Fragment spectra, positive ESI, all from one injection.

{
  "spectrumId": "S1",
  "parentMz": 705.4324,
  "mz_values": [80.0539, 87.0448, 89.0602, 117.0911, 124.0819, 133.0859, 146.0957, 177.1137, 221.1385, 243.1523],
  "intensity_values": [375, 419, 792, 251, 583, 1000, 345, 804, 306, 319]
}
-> Fragments with one fitting formula: 146.0957 C10H12N+, 117.0911 C6H13O2+, 89.0602 C4H9O2+, 87.0448 C4H7O2+. Possible markers: 89.0602 (polyethylene glycol unit). RT = 277 s

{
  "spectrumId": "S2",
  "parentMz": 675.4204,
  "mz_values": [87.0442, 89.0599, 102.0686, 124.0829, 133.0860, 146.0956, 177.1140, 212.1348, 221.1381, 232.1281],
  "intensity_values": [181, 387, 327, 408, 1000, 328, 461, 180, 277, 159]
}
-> Fragments with one fitting formula: 146.0956 C10H12N+, 89.0599 C4H9O2+, 87.0442 C4H7O2+. Possible markers: 89.0599 (polyethylene glycol unit). RT = 276 s

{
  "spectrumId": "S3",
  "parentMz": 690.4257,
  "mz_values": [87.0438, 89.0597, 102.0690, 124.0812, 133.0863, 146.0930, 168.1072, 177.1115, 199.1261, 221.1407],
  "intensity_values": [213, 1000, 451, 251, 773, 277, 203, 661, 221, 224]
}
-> Fragments with one fitting formula: 89.0597 C4H9O2+, 87.0438 C4H7O2+. Possible markers: 89.0597 (polyethylene glycol unit). RT = 276 s

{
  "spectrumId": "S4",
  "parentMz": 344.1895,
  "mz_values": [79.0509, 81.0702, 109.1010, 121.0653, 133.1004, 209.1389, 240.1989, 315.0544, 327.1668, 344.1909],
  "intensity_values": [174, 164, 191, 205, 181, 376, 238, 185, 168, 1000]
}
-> Fragments with one fitting formula: 121.0653 C8H9O+, 109.1010 C8H13+, 81.0702 C6H9+. RT = 278 s

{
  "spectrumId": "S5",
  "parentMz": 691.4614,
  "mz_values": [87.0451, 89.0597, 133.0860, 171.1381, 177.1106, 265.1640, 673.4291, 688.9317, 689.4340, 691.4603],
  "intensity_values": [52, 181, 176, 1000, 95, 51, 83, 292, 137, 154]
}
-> Best ion formula, uncertain: C32H68NO14+. The selected precursor is its M+1 isotope peak. RT = 301 s

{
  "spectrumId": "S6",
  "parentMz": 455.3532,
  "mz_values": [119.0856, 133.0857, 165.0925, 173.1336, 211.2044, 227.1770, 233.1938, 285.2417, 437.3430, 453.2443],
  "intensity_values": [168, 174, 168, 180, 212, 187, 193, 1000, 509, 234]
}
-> Ion formula C30H47O3+; adduct and structure open. RT = 308 s

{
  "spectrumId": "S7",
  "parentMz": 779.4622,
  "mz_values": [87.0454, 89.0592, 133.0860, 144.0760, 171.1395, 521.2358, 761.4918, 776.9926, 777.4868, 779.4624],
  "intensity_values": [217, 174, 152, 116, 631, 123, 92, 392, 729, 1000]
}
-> Fragments with one fitting formula: 144.0760 C5H10N3O2+, 89.0592 C4H9O2+. Possible markers: 89.0592 (polyethylene glycol unit). RT = 304 s

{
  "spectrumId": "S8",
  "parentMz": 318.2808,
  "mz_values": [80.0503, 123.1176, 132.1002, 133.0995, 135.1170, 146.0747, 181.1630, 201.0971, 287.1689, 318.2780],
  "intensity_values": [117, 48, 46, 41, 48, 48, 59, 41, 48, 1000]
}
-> Best ion formula, uncertain: C21H36NO+. A better scan would help confirm this. RT = 305 s

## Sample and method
Source: Homo sapiens
Acquired on: maXis
Study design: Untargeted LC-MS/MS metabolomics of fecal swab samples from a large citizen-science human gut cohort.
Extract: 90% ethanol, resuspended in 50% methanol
Material: feces
Clinical group: unhealthy (not otherwise specified)
Study: AmericanGut3K dataset
